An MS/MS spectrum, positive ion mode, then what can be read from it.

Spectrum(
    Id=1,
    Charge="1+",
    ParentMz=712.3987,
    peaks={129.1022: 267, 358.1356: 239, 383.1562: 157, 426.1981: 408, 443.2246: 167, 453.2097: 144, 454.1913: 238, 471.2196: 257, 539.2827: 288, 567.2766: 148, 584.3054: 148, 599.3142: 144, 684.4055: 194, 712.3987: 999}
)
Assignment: Mass differences fit CO to 684.4055. Candidate ion formulas, none certain: C35H58N3O12+ 0.20; C39H58N3O7S+ 0.10. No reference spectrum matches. Observed at 176 s.

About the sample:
Organism: Streptomyces sp.
Acquired on: Q Exactive
Sample metadata: time: 14 days; extract: methanol; method: C18 reversed phase, positive mode DDA, Q Exactive; material: culture extract; medium: ISP-2 agar
Title: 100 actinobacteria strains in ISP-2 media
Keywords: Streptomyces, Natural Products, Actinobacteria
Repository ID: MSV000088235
